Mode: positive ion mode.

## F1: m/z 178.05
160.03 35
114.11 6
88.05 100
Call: The ion is C6H12NO3S+. This scan alone may not settle the call. Elutes at 7.7 min. Energy setting: 35.

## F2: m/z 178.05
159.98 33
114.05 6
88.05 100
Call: Tentative composition C6H12NO3S+. This scan alone may not settle the call. Elutes at 7.7 min. Energy setting: 35.

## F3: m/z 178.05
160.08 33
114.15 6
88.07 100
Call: Tentative composition C6H12NO3S+. This scan alone may not settle the call. Elutes at 7.7 min. Energy setting: 35.

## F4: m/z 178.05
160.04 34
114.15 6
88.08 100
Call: Tentative composition C6H12NO3S+. This scan alone may not settle the call. Elutes at 7.8 min. Energy setting: 35.

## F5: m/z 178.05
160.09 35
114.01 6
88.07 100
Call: Tentative composition C6H12NO3S+. This scan alone may not settle the call. Elutes at 7.8 min. Energy setting: 35.

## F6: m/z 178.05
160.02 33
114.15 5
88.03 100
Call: Tentative composition C6H12NO3S+. This scan alone may not settle the call. The spectrum may be mixed. Elutes at 7.8 min. Energy setting: 35.

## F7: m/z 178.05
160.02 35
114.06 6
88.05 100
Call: Tentative composition C6H12NO3S+. This scan alone may not settle the call. Elutes at 7.8 min. Energy setting: 35.

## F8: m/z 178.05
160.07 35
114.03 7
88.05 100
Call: Tentative composition C6H12NO3S+. This scan alone may not settle the call. Elutes at 7.9 min. Energy setting: 35.

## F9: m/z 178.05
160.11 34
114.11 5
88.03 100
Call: Tentative composition C6H12NO3S+. This scan alone may not settle the call. The spectrum may be mixed. Elutes at 7.9 min. Energy setting: 35.

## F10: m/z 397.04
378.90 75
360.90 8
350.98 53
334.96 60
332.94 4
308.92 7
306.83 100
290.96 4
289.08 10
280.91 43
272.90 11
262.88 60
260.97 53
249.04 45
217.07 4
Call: Reads as inorganic or metal-containing ion. Elutes at 7.9 min. Energy setting: 35.

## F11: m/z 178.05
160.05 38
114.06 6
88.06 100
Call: Tentative composition C6H12NO3S+. This scan alone may not settle the call. Elutes at 7.9 min. Energy setting: 35.

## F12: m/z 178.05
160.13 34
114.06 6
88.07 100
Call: Tentative composition C6H12NO3S+. This scan alone may not settle the call. Elutes at 8.0 min. Energy setting: 35.

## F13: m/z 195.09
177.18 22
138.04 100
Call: Tentative composition C8H11N4O2+. This scan alone may not settle the call. Elutes at 8.0 min. Energy setting: 35.

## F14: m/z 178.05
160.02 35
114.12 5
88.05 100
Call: Tentative composition C6H12NO3S+. This scan alone may not settle the call. Elutes at 8.0 min. Energy setting: 35.

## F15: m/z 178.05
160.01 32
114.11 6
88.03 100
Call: Tentative composition C6H12NO3S+. This scan alone may not settle the call. Elutes at 8.0 min. Energy setting: 35.

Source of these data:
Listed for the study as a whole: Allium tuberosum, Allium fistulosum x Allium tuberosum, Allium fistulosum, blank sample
Acquired on: LTQ-FT (Thermo Fisher Scientific)
This injection: cultivar: Nissatonegi; organism: Allium fistulosum; tissue: leaf
Dataset: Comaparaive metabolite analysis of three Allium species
